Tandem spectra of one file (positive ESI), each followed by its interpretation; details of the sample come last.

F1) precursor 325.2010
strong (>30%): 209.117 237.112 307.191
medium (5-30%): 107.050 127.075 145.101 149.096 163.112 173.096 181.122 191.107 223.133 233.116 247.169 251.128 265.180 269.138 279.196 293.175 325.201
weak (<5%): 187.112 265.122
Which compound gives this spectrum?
Ion C18H29O5+, likely [M+H]+ of C18H28O5; structure open. Confidence 0.87. Elutes at 9.7 min.
Peak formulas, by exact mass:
- m/z 325.201 C18H29O5+ (precursor)
- m/z 307.191 C18H27O4+ loss of H2O
- m/z 293.175 C17H25O4+ loss of CH4O
- m/z 279.196 C17H27O3+ loss of CH2O2
- m/z 269.138 C14H21O5+ loss of C4H8
- m/z 265.180 C16H25O3+ loss of C2H4O2
- m/z 251.128 C14H19O4+ loss of C4H10O
- m/z 223.133 C13H19O3+
- m/z 209.117 C12H17O3+
- m/z 191.107 C12H15O2+
- m/z 181.122 C11H17O2+
- m/z 173.096 C12H13O+
- m/z 163.112 C11H15O+
- m/z 149.096 C10H13O+
- m/z 145.101 C11H13+
- m/z 127.075 C7H11O2+
- m/z 107.050 C7H7O+

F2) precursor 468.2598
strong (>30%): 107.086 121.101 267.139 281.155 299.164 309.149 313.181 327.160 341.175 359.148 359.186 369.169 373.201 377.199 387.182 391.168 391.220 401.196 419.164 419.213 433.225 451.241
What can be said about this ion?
Ion formula C24H38NO8+; adduct and structure open. Confidence 0.99. Elutes at 9.8 min.
Peak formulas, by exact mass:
- m/z 433.225 C24H33O7+ loss of H2O + NH3
- m/z 387.182 C22H27O6+ loss of C2H11NO2
- m/z 377.199 C24H27NO3+•
- m/z 373.201 C22H29O5+ loss of C2H9NO3
- m/z 359.186 C21H27O5+
- m/z 341.175 C21H25O4+
- m/z 121.101 C9H13+
- m/z 107.086 C8H11+

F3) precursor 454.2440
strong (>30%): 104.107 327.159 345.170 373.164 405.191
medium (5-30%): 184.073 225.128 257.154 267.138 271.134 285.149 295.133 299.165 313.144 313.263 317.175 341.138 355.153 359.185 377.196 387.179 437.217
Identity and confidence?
Best ion formula, uncertain: C23H36NO8+. Confidence 0.88. Elutes at 9.8 min.
Peak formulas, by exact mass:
- m/z 405.191 C22H29O7+ loss of CH7NO
- m/z 377.196 C21H29O6+ loss of C2H7NO2
- m/z 373.164 C21H25O6+ loss of C2H11NO2
- m/z 345.170 C20H25O5+
- m/z 327.159 C20H23O4+
- m/z 317.175 C19H25O4+
- m/z 257.154 C17H21O2+
- m/z 225.128 C16H17O+
- m/z 184.073 C9H12O4+•

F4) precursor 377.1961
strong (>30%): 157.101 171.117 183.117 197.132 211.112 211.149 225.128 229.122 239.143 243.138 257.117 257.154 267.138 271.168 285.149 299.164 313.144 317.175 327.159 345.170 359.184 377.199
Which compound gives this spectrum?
Ion C21H29O6+, likely [M+H]+ of C21H28O6; structure open. Confidence 0.87. Elutes at 9.8 min.
Peak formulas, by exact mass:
- m/z 377.199 C21H29O6+ (precursor)
- m/z 345.170 C20H25O5+ loss of CH4O
- m/z 327.159 C20H23O4+ loss of CH6O2
- m/z 317.175 C19H25O4+ loss of C2H4O2
- m/z 313.144 C19H21O4+ loss of C2H8O2
- m/z 299.164 C19H23O3+ loss of C2H6O3
- m/z 285.149 C18H21O3+ loss of C3H8O3
- m/z 267.138 C18H19O2+
- m/z 257.154 C17H21O2+
- m/z 239.143 C17H19O+
- m/z 229.122 C15H17O2+
- m/z 225.128 C16H17O+
- m/z 211.149 C16H19+
- m/z 211.112 C15H15O+
- m/z 197.132 C15H17+
- m/z 183.117 C14H15+
- m/z 171.117 C13H15+
- m/z 157.101 C12H13+

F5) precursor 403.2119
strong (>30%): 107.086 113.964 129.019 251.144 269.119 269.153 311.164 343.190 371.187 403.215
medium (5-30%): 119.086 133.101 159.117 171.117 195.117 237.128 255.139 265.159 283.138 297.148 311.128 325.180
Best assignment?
Best ion formula, uncertain: C23H31O6+. Confidence 0.81. Elutes at 9.9 min.
Peak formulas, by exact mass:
- m/z 403.215 C23H31O6+ (precursor)
- m/z 371.187 C22H27O5+ loss of CH4O
- m/z 343.190 C21H27O4+ loss of C2H4O2
- m/z 325.180 C21H25O3+ loss of C2H6O3
- m/z 311.164 C20H23O3+ loss of C3H8O3
- m/z 269.119 C17H17O3+
- m/z 265.159 C19H21O+
- m/z 255.139 C17H19O2+
- m/z 251.144 C18H19O+
- m/z 237.128 C17H17O+
- m/z 195.117 C15H15+
- m/z 171.117 C13H15+
- m/z 159.117 C12H15+
- m/z 133.101 C10H13+
- m/z 129.019 C5H5O4+
- m/z 119.086 C9H11+
- m/z 107.086 C8H11+

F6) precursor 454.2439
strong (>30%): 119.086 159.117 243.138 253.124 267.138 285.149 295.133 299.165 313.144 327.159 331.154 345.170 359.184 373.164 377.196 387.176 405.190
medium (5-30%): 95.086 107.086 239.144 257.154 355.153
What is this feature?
Best ion formula, uncertain: C23H36NO8+. This scan alone may not settle the call. Elutes at 9.9 min.

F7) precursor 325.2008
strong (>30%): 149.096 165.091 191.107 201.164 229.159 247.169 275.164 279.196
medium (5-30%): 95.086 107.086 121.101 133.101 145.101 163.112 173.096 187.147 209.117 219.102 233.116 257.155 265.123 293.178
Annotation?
Ion C18H29O5+, likely [M+H]+ of C18H28O5; structure open. Confidence 0.89. Elutes at 10.0 min.
Peak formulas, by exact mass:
- m/z 279.196 C17H27O3+ loss of CH2O2
- m/z 275.164 C17H23O3+ loss of CH6O2
- m/z 257.155 C17H21O2+ loss of CH8O3
- m/z 229.159 C16H21O+ loss of C2H8O4
- m/z 209.117 C12H17O3+
- m/z 201.164 C15H21+
- m/z 191.107 C12H15O2+
- m/z 173.096 C12H13O+
- m/z 165.091 C10H13O2+
- m/z 163.112 C11H15O+
- m/z 149.096 C10H13O+
- m/z 145.101 C11H13+
- m/z 133.101 C10H13+
- m/z 121.101 C9H13+
- m/z 107.086 C8H11+
- m/z 95.086 C7H11+

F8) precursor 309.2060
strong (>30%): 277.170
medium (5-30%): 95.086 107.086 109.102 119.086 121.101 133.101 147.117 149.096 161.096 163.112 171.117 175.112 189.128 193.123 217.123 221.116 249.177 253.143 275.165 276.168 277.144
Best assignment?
Ion formula C18H29O4+; adduct and structure open. Some main peaks are unassigned, so the spectrum may be mixed. Elutes at 10.1 min.

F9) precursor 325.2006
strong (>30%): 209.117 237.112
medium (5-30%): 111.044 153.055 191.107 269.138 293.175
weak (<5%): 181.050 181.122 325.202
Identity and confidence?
Ion C18H29O5+, likely [M+H]+ of C18H28O5; structure open. Confidence 0.84. Elutes at 10.1 min.
Peak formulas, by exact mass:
- m/z 325.202 C18H29O5+ (precursor)
- m/z 293.175 C17H25O4+ loss of CH4O
- m/z 269.138 C14H21O5+ loss of C4H8
- m/z 237.112 C13H17O4+ loss of C5H12O
- m/z 209.117 C12H17O3+
- m/z 191.107 C12H15O2+
- m/z 181.050 C9H9O4+
- m/z 153.055 C8H9O3+
- m/z 111.044 C6H7O2+

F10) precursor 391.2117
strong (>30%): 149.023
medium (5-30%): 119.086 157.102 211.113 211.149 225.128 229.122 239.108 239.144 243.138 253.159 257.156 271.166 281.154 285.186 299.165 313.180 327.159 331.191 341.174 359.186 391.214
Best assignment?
Ion C22H31O6+, likely [M+H]+ of C22H30O6; structure open. Confidence 0.85. Elutes at 10.1 min.
Peak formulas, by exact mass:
- m/z 391.214 C22H31O6+ (precursor)
- m/z 359.186 C21H27O5+ loss of CH4O
- m/z 331.191 C20H27O4+ loss of C2H4O2
- m/z 327.159 C20H23O4+ loss of C2H8O2
- m/z 313.180 C20H25O3+ loss of C2H6O3
- m/z 299.165 C19H23O3+ loss of C3H8O3
- m/z 285.186 C19H25O2+
- m/z 281.154 C19H21O2+
- m/z 253.159 C18H21O+
- m/z 243.138 C16H19O2+
- m/z 239.144 C17H19O+
- m/z 229.122 C15H17O2+
- m/z 225.128 C16H17O+
- m/z 211.149 C16H19+
- m/z 211.113 C15H15O+
- m/z 157.102 C12H13+
- m/z 149.023 C8H5O3+
- m/z 119.086 C9H11+

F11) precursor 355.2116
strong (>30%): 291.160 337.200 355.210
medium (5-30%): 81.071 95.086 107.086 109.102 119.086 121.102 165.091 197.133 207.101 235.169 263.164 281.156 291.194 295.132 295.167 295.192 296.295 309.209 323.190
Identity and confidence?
Mass differences fit C2H4O2 to 295.192. Small ions: 121.102 C9H13+, 119.086 C9H11+, 109.102 C8H13+, 107.086 C8H11+, 95.086 C7H11+, 81.071 C6H9+. Elutes at 10.2 min.

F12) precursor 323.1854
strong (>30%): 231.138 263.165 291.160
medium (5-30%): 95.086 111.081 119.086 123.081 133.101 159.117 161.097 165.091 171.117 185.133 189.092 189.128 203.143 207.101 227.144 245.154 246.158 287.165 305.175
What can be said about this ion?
Ion C18H27O5+, likely [M+H]+ of C18H26O5; structure open. Confidence 0.89. Elutes at 10.2 min.
Peak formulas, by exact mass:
- m/z 305.175 C18H25O4+ loss of H2O
- m/z 291.160 C17H23O4+ loss of CH4O
- m/z 287.165 C18H23O3+ loss of 2 H2O
- m/z 263.165 C16H23O3+ loss of C2H4O2
- m/z 245.154 C16H21O2+ loss of C2H6O3
- m/z 231.138 C15H19O2+ loss of C3H8O3
- m/z 227.144 C16H19O+ loss of C2H8O4
- m/z 203.143 C14H19O+
- m/z 189.128 C13H17O+
- m/z 189.092 C12H13O2+
- m/z 185.133 C14H17+
- m/z 171.117 C13H15+
- m/z 161.097 C11H13O+
- m/z 159.117 C12H15+
- m/z 133.101 C10H13+
- m/z 123.081 C8H11O+
- m/z 119.086 C9H11+
- m/z 111.081 C7H11O+
- m/z 95.086 C7H11+

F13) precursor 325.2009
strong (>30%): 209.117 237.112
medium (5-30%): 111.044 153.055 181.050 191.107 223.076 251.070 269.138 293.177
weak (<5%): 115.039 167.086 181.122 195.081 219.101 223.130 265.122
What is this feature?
Ion C18H29O5+, likely [M+H]+ of C18H28O5; structure open. Confidence 0.82. Elutes at 10.2 min.
Peak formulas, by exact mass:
- m/z 293.177 C17H25O4+ loss of CH4O
- m/z 269.138 C14H21O5+ loss of C4H8
- m/z 237.112 C13H17O4+ loss of C5H12O
- m/z 209.117 C12H17O3+
- m/z 191.107 C12H15O2+
- m/z 181.050 C9H9O4+
- m/z 167.086 C13H11+
- m/z 153.055 C8H9O3+
- m/z 111.044 C6H7O2+

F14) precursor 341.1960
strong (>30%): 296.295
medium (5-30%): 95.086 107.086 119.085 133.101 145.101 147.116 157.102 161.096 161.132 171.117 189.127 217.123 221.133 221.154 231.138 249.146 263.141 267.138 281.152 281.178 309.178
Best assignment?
Best ion formula, uncertain: C18H29O6+. Elutes at 10.2 min.

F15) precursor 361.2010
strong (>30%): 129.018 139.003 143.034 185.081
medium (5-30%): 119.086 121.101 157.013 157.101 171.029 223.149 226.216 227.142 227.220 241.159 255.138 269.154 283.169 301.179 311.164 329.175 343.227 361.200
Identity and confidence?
Best ion formula, uncertain: C21H29O5+. Confidence 0.75. Elutes at 10.2 min.
Peak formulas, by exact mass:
- m/z 361.200 C21H29O5+ (precursor)
- m/z 329.175 C20H25O4+ loss of CH4O
- m/z 311.164 C20H23O3+ loss of CH6O2
- m/z 283.169 C19H23O2+ loss of C2H6O3
- m/z 241.159 C17H21O+
- m/z 223.149 C17H19+
- m/z 185.081 C9H13O4+
- m/z 171.029 C7H7O5+
- m/z 157.101 C12H13+
- m/z 157.013 C6H5O5+
- m/z 143.034 C6H7O4+
- m/z 129.018 C5H5O4+
- m/z 121.101 C9H13+
- m/z 119.086 C9H11+

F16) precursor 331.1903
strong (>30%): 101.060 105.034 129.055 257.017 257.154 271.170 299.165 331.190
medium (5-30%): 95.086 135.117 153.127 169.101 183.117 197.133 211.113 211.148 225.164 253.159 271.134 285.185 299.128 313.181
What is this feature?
Ion formula C20H27O4+; adduct and structure open. Confidence 1.00. Elutes at 10.3 min.
Peak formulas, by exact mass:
- m/z 331.190 C20H27O4+ (precursor)
- m/z 313.181 C20H25O3+ loss of H2O
- m/z 299.165 C19H23O3+ loss of CH4O
- m/z 271.170 C18H23O2+ loss of C2H4O2
- m/z 271.134 C17H19O3+ loss of C3H8O
- m/z 253.159 C18H21O+ loss of C2H6O3
- m/z 225.164 C17H21+
- m/z 211.113 C15H15O+
- m/z 197.133 C15H17+
- m/z 183.117 C14H15+
- m/z 169.101 C13H13+
- m/z 153.127 C10H17O+
- m/z 135.117 C10H15+
- m/z 129.055 C6H9O3+
- m/z 105.034 C7H5O+
- m/z 101.060 C5H9O2+
- m/z 95.086 C7H11+

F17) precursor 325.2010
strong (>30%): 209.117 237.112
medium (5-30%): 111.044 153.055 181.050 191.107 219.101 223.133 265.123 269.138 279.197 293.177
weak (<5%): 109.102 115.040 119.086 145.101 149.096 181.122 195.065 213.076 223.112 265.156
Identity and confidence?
Ion C18H29O5+, likely [M+H]+ of C18H28O5; structure open. Confidence 0.81. Elutes at 10.3 min.
Peak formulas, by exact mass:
- m/z 279.197 C17H27O3+ loss of CH2O2
- m/z 269.138 C14H21O5+ loss of C4H8
- m/z 223.133 C13H19O3+
- m/z 209.117 C12H17O3+
- m/z 191.107 C12H15O2+
- m/z 181.050 C9H9O4+
- m/z 153.055 C8H9O3+
- m/z 111.044 C6H7O2+

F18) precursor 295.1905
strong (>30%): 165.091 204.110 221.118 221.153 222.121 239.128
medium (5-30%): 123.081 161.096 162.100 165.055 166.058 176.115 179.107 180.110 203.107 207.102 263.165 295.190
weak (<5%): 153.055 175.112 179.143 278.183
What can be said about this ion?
Ion C17H27O4+, likely [M+H]+ of C17H26O4; structure open. Elutes at 10.4 min.

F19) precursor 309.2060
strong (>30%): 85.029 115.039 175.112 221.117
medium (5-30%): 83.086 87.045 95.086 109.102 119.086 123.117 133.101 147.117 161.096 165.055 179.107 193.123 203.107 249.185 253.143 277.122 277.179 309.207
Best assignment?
Ion C18H29O4+, likely [M+H]+ of C18H28O4; structure open. Confidence 0.86. Elutes at 10.4 min.
Peak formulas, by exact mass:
- m/z 309.207 C18H29O4+ (precursor)
- m/z 253.143 C14H21O4+ loss of C4H8
- m/z 249.185 C16H25O2+ loss of C2H4O2
- m/z 221.117 C13H17O3+ loss of C5H12O
- m/z 193.123 C12H17O2+
- m/z 179.107 C11H15O2+
- m/z 175.112 C12H15O+
- m/z 165.055 C9H9O3+
- m/z 161.096 C11H13O+
- m/z 147.117 C11H15+
- m/z 133.101 C10H13+
- m/z 123.117 C9H15+
- m/z 119.086 C9H11+
- m/z 115.039 C5H7O3+
- m/z 109.102 C8H13+
- m/z 95.086 C7H11+
- m/z 87.045 C4H7O2+
- m/z 85.029 C4H5O2+
- m/z 83.086 C6H11+

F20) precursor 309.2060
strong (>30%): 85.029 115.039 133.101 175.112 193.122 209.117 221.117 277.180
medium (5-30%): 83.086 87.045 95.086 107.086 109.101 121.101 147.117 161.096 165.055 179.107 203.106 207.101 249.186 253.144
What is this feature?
Ion C18H29O4+, likely [M+H]+ of C18H28O4; structure open. Confidence 0.85. Elutes at 10.5 min.
Peak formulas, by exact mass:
- m/z 277.180 C17H25O3+ loss of CH4O
- m/z 253.144 C14H21O4+ loss of C4H8
- m/z 249.186 C16H25O2+ loss of C2H4O2
- m/z 193.122 C12H17O2+
- m/z 179.107 C11H15O2+
- m/z 175.112 C12H15O+
- m/z 165.055 C9H9O3+
- m/z 161.096 C11H13O+
- m/z 147.117 C11H15+
- m/z 133.101 C10H13+
- m/z 121.101 C9H13+
- m/z 115.039 C5H7O3+
- m/z 109.101 C8H13+
- m/z 107.086 C8H11+
- m/z 95.086 C7H11+
- m/z 87.045 C4H7O2+
- m/z 85.029 C4H5O2+
- m/z 83.086 C6H11+

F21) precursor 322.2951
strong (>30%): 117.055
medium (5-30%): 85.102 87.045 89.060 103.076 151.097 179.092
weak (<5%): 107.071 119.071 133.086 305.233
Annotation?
Tentatively 2-[2-(2-undecoxyethoxy)ethoxy]ethanol, CCCCCCCCCCCOCCOCCOCCO or a related isomer (C17H36O4, [M+NH4]+). Class: Organooxygen compounds. Confidence 0.52. Elutes at 10.6 min.
Peak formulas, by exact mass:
- m/z 151.097 C6H15O4+
- m/z 117.055 C5H9O3+
- m/z 107.071 C4H11O3+
- m/z 103.076 C5H11O2+
- m/z 87.045 C4H7O2+
- m/z 85.102 C6H13+
Possible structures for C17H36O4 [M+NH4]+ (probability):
- 2-[2-(2-undecoxyethoxy)ethoxy]ethanol, CCCCCCCCCCCOCCOCCOCCO: 0.35
- not listed: 0.65

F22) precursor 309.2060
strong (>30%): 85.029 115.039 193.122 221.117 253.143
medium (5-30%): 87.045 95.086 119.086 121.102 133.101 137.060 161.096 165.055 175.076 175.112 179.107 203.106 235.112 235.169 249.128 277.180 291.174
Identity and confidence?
Ion C18H29O4+, likely [M+H]+ of C18H28O4; structure open. Confidence 0.85. Elutes at 10.6 min.
Peak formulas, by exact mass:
- m/z 277.180 C17H25O3+ loss of CH4O
- m/z 221.117 C13H17O3+ loss of C5H12O
- m/z 193.122 C12H17O2+
- m/z 179.107 C11H15O2+
- m/z 175.112 C12H15O+
- m/z 165.055 C9H9O3+
- m/z 161.096 C11H13O+
- m/z 137.060 C8H9O2+
- m/z 133.101 C10H13+
- m/z 121.102 C9H13+
- m/z 119.086 C9H11+
- m/z 115.039 C5H7O3+
- m/z 95.086 C7H11+
- m/z 87.045 C4H7O2+
- m/z 85.029 C4H5O2+

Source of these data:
Source given for the study: environmental samples
Instrument: Q Exactive
Preparation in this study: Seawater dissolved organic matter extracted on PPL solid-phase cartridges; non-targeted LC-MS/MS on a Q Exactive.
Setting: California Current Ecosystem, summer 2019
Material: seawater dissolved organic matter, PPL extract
Extract: PPL solid-phase extraction
Dataset: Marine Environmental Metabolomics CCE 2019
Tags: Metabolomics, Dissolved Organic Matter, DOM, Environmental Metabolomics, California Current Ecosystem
